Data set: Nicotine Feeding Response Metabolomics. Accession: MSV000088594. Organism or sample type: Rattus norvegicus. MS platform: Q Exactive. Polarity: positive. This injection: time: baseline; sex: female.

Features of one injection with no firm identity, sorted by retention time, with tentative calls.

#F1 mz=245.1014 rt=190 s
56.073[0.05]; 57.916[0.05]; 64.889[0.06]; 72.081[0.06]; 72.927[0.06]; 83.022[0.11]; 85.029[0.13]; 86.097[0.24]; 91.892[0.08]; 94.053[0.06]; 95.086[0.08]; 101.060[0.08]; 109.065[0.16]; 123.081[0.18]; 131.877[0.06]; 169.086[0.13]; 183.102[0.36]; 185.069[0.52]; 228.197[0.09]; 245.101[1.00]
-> Low-mass fragments fit 123.081 C8H11O+, 109.065 C7H9O+, 101.060 C5H9O2+, 95.086 C7H11+, 86.097 C5H12N+, 85.029 C4H5O2+, 72.081 C4H10N+. No formula scored well. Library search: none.

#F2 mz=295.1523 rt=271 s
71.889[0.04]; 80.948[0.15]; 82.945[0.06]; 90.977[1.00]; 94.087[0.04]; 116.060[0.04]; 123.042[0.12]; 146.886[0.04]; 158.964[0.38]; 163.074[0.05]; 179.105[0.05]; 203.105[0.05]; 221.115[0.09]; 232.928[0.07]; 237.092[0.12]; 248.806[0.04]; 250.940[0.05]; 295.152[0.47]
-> The ion is C14H24NaO5+. This ion alone may not settle the call. Some main peaks are unassigned, so the spectrum may be mixed.

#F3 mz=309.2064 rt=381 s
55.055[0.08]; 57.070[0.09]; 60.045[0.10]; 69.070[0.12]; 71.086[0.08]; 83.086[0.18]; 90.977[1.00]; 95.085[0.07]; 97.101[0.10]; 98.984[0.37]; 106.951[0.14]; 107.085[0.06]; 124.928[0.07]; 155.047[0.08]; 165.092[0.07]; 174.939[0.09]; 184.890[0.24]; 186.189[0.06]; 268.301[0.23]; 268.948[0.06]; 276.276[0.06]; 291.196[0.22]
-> C18H29O4+; most likely C18H28O4 as [M+H]+. No structure assigned. Some main peaks are unassigned, so the spectrum may be mixed.

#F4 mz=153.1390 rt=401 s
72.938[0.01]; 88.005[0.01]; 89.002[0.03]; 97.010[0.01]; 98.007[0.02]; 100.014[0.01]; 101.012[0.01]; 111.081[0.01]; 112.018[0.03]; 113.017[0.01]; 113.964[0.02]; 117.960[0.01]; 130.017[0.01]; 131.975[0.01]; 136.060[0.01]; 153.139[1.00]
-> Ion formula probably C9H17N2+. This ion alone may not settle the call.

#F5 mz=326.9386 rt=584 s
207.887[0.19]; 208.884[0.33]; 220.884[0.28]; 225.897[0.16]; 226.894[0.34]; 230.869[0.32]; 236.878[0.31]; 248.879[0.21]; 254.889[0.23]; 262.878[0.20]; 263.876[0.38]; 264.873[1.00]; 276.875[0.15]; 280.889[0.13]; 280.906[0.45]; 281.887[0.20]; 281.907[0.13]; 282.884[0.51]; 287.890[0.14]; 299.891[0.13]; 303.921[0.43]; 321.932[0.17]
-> Likely inorganic or metal-containing ion. Estimated probability 0.80.
